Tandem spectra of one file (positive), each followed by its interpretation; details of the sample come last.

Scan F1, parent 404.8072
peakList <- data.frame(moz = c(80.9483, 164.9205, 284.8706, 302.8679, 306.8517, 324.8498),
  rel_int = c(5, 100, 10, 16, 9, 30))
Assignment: Likely inorganic or metal-containing ion. Eluted at 0.7 min.

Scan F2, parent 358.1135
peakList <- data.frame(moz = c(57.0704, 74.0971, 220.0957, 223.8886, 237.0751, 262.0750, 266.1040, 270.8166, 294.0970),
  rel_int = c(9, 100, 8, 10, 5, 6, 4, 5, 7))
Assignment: Best ion formula, uncertain: C15H20NO9+. A better scan would help confirm this. Eluted at 2.0 min.
Peaks:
57.0704: C4H9+
74.0971: C4H12N+
294.0970: C14H16NO6+ loss of CH2O2 + H2O

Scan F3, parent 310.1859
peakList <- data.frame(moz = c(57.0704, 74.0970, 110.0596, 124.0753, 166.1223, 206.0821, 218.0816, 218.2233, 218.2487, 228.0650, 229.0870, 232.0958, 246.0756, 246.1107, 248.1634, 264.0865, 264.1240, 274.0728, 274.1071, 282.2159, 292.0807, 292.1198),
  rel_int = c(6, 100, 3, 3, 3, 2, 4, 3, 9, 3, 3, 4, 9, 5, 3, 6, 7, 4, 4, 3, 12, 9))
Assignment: Low-mass fragments fit 74.0970 C4H12N+, 57.0704 C4H9+. Tentative formulas, best first: C13H28NO7+ (28% of fragment height). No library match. Eluted at 2.3 min.

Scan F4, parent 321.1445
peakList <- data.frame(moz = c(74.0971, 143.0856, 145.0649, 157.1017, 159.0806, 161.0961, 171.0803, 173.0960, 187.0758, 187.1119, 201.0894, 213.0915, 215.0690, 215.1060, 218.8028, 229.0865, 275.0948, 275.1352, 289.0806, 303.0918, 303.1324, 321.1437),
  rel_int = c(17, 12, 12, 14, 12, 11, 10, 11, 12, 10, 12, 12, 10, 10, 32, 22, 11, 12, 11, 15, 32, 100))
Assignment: Best ion formula, uncertain: C16H21N2O5+. This spectrum alone may not be enough to confirm it. Eluted at 2.5 min.
Peaks:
74.0971: C4H12N+
143.0856: C11H11+ loss of C5H10N2O5
145.0649: C10H9O+ loss of C6H12N2O4
157.1017: C12H13+ loss of C4H8N2O5
159.0806: C11H11O+ loss of C5H10N2O4
161.0961: C11H13O+ loss of C5H8N2O4
171.0803: C12H11O+ loss of C4H10N2O4
173.0960: C12H13O+ loss of C4H8N2O4
187.0758: C12H11O2+ loss of C4H10N2O3
187.1119: C13H15O+ loss of C3H6N2O4
213.0915: C14H13O2+ loss of C2H8N2O3
229.0865: C14H13O3+ loss of C2H8N2O2
321.1437: precursor

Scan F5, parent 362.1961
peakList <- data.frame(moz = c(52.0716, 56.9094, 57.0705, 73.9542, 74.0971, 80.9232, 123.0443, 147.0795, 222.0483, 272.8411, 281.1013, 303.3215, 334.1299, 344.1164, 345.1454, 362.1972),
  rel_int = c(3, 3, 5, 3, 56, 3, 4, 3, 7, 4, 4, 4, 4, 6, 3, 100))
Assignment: Best ion formula, uncertain: C20H28NO5+. Eluted at 2.5 min.
Peaks:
57.0705: C4H9+
74.0971: C4H12N+
123.0443: C7H7O2+
362.1972: precursor

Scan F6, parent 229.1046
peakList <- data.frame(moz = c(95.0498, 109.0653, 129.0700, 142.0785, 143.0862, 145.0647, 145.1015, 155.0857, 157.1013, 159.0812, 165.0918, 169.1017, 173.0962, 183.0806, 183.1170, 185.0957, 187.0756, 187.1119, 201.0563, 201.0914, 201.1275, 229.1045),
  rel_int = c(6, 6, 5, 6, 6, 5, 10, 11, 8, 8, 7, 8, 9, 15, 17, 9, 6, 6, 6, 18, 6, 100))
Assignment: Low-mass fragments fit 169.1017 C13H13+, 157.1013 C12H13+, 155.0857 C12H11+, 145.1015 C11H13+, 143.0862 C11H11+, 129.0700 C10H9+. No confident formula. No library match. Eluted at 3.1 min.

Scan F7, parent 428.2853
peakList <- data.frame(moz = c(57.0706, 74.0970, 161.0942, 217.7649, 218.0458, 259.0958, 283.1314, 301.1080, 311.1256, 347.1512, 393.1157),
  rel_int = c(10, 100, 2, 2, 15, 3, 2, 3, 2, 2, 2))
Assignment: Low-mass fragments fit 74.0970 C4H12N+. Tentative formulas, best first: C19H42NO9+ (40% of fragment height). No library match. Eluted at 3.3 min.

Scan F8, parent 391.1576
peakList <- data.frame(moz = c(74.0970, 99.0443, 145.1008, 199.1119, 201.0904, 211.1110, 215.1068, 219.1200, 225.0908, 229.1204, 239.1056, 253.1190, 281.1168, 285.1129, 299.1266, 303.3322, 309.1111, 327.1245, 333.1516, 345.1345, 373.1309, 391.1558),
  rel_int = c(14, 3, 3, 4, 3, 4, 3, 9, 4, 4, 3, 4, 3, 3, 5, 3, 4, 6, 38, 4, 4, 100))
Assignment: Low-mass fragments fit 99.0443 C5H7O2+, 74.0970 C4H12N+. No confident formula. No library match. Eluted at 3.5 min.

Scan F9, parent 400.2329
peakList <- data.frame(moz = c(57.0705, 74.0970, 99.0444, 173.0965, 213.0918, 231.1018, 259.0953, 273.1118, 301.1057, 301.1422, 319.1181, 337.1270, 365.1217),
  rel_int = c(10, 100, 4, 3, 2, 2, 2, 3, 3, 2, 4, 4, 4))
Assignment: Low-mass fragments fit 74.0970 C4H12N+. Tentative formulas, best first: C20H34NO7+ (36% of fragment height). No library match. Eluted at 3.7 min.

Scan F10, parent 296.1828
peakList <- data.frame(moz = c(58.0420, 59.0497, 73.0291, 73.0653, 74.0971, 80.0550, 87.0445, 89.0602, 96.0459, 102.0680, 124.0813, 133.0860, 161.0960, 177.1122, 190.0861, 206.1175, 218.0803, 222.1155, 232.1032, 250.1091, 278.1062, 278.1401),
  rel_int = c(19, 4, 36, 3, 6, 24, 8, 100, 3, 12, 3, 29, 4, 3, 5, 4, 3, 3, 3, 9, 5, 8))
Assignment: Low-mass fragments fit 133.0860 C6H13O3+, 89.0602 C4H9O2+, 87.0445 C4H7O2+. Often a marker: 133.0860 (polyethylene glycol unit), 89.0602 (polyethylene glycol unit); isomers are possible. No confident formula. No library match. Eluted at 3.9 min.

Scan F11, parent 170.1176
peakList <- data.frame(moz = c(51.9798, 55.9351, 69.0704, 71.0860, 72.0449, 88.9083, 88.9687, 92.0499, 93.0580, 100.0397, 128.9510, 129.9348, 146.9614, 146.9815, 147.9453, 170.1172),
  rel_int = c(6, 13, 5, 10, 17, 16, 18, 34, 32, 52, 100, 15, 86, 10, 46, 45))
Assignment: Ion formula C9H16NO2+; adduct and structure open. Eluted at 4.1 min.

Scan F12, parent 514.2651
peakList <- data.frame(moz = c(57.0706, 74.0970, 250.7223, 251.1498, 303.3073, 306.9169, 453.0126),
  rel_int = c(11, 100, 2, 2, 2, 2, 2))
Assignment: Low-mass fragments fit 74.0970 C4H12N+. Tentative formulas, best first: C25H40NO10+ (55% of fragment height). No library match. Eluted at 4.4 min.

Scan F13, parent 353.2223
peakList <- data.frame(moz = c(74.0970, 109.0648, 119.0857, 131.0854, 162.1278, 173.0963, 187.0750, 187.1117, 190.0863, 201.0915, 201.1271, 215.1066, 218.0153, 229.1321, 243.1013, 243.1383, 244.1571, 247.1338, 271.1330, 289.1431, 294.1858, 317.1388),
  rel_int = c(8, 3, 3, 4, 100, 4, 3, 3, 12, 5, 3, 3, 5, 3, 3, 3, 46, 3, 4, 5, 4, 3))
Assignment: Best ion formula, uncertain: C22H29N2O2+. Eluted at 4.6 min.
Peaks:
74.0970: C4H12N+
162.1278: C11H16N+ loss of C11H13NO2
173.0963: C12H13O+ loss of C10H16N2O
190.0863: C11H12NO2+ loss of C11H17N
201.0915: C13H13O2+ loss of C9H16N2
244.1571: C15H20N2O+•
294.1858: C20H24NO+ loss of C2H5NO

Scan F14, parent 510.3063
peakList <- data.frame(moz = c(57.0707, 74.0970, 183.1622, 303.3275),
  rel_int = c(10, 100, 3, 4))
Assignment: Low-mass fragments fit 74.0970 C4H12N+. Tentative formulas, best first: C27H44NO8+ (54% of fragment height). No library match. Eluted at 6.7 min.

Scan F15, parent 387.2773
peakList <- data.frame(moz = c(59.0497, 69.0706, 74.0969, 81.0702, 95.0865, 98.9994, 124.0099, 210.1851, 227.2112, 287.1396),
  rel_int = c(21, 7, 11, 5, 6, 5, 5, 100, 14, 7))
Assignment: Low-mass fragments fit 81.0702 C6H9+, 74.0969 C4H12N+, 59.0497 C3H7O+. No confident formula. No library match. Eluted at 9.6 min.

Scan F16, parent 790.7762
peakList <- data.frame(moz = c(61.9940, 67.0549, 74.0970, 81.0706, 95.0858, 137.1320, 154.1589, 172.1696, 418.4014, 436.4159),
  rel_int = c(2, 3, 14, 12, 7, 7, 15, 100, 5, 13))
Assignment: Low-mass fragments fit 172.1696 C10H22NO+, 154.1589 C10H20N+, 95.0858 C7H11+, 74.0970 C4H12N+. No confident formula. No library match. Eluted at 12.0 min.

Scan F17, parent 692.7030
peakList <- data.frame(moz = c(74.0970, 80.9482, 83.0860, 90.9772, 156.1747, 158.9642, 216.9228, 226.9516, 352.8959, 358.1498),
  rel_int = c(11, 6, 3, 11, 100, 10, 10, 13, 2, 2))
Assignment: Low-mass fragments fit 156.1747 C10H22N+, 74.0970 C4H12N+. Tentative formulas, best first: C44H90N3O2+ (41% of fragment height). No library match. Eluted at 12.8 min.

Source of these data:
Source given for the study: environmental samples
MS platform: Q Exactive
Material: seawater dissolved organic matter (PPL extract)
Setting: shipboard incubation experiment
Method: LC-MS/MS positive mode, Q Exactive
Dataset: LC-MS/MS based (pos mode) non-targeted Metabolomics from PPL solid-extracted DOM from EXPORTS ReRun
